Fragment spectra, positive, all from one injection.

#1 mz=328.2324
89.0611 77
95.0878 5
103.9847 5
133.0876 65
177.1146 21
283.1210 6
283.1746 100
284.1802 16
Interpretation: [M+NH4]+ of C14H30O7; best candidate, uncertain: CCOCCOCCOCCOCCOCCOCCO. Likely class: Organooxygen compounds. RT 89 s.
Assigned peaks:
89.0611 C4H9O2+
95.0878 C7H11+
177.1146 C8H17O4+
283.1746 C12H27O7+
Possible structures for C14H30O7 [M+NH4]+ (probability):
CCOCCOCCOCCOCCOCCOCCO: 0.62
something else: 0.38

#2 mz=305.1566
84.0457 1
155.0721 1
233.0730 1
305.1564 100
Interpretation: Tentative composition C12H26NaO7+. This scan alone may not settle the call. RT 90 s.

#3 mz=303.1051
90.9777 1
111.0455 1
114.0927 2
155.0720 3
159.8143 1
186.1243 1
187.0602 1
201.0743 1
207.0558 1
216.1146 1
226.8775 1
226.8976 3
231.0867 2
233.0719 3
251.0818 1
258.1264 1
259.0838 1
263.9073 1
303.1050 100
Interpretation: Tentative composition C11H20NaO8+. This scan alone may not settle the call. RT 97 s.

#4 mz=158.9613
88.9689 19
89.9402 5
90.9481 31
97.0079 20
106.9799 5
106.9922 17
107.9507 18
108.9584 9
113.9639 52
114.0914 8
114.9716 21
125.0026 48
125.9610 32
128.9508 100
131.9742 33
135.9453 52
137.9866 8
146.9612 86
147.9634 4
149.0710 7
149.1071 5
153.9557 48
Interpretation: Reads as inorganic or metal-containing ion. RT 96 s.

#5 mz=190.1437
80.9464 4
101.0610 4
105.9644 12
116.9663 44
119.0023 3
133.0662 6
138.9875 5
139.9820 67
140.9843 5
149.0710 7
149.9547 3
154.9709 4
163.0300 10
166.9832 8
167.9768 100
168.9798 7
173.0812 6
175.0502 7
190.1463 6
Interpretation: Tentative composition C9H20NO3+. This spectrum alone may not be enough to confirm it. Some main peaks are unassigned, so the spectrum may be mixed. RT 98 s.

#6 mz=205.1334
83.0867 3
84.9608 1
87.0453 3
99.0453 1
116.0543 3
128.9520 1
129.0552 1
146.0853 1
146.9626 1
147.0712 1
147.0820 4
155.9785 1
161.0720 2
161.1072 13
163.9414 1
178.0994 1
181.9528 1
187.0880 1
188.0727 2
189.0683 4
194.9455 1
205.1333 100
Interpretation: Ion C12H17N2O+, likely [M+H]+ of C12H16N2O; structure open. RT 91 s.
Assigned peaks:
83.0867 C6H11+
147.0820 C10H11O+
161.0720 C9H9N2O+
161.1072 C10H13N2+
205.1333 precursor

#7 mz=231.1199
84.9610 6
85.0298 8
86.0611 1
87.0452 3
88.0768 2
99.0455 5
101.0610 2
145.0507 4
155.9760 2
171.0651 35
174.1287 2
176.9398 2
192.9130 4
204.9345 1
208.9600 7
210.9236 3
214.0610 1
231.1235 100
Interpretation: Ion C9H20NaO5+, likely [M+Na]+ of C9H20O5; structure open. RT 89 s.
Assigned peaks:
85.0298 C4H5O2+
87.0452 C4H7O2+
99.0455 C5H7O2+
101.0610 C5H9O2+
171.0651 C6H12NaO4+
231.1235 precursor
Possible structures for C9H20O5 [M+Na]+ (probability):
COCCOCCOCCOCCO: 0.32
something else: 0.68

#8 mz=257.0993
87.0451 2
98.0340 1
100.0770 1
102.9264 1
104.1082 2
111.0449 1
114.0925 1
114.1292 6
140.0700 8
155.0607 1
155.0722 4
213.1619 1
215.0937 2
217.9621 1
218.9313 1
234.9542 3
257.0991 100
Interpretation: Composition C10H18NaO6+; not identified further. Another ion of the same compound would help confirm this. RT 97 s.

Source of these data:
Sample origin: Homo sapiens
Mass spectrometer: Q Exactive
Preparation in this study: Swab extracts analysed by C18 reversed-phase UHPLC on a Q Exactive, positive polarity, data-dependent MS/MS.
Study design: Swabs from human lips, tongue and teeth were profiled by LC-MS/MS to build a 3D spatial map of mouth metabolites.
Method: C18 RP-UHPLC, Q Exactive, positive mode
Material: mouth swab
Study: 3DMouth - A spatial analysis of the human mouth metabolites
Tags: Human, Swab, Mouth, Teeth
